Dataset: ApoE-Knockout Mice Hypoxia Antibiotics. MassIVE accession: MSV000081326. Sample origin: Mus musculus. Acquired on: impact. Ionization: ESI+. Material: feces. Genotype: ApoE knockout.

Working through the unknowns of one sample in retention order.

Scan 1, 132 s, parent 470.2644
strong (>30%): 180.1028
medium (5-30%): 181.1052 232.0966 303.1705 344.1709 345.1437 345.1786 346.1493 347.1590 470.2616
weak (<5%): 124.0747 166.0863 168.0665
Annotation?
Ion formula probably C26H36N3O5+. May be an in-source fragment. (p = 0.51).
Fragment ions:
166.0863 C9H12NO2+
168.0665 C8H10NO3+
180.1028 C10H14NO2+
232.0966 C13H14NO3+
303.1705 C17H23N2O3+
345.1437 C18H21N2O5+
470.2616 precursor

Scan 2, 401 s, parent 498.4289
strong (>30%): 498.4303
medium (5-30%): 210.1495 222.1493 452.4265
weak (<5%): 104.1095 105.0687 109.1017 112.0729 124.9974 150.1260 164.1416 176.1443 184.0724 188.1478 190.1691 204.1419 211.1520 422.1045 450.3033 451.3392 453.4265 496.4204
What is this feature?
By mass alone: 109.1017 C8H13+. Ranked ion formulas (unconfirmed): C33H56NO2+ (score 0.40, explains 34%). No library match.

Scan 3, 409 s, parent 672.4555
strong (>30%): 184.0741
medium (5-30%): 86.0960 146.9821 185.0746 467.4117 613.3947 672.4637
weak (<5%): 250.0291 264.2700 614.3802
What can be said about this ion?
Ion formula probably C34H68NNaO8P+. Likely class: Glycerophospholipids. This ion alone may not settle the call. (p = 0.87).
Fragment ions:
86.0960 C5H12N+
146.9821 C2H5NaO4P+
264.2700 C18H34N+
467.4117 C29H55O4+
614.3802 C30H58NNaO8P+ (C4H10 lost)
672.4637 precursor

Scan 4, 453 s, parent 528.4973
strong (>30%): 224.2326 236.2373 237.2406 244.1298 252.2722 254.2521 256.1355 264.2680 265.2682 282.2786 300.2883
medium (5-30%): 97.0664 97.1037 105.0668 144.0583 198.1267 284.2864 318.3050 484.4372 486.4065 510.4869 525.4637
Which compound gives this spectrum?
Tentatively the lipid Cer 32:0;O3 (C32H65NO4, [M+H]+). Some main peaks are unassigned, so the spectrum may be mixed.

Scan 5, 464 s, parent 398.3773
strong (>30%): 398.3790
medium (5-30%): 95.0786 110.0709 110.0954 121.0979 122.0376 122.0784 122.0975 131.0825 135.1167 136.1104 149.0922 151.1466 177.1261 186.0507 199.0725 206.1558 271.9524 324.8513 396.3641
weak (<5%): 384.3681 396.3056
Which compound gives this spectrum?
By mass alone: 149.0922 C5H13N2O3+, 135.1167 C10H15+, 110.0709 C5H8N3+. No confident formula. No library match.
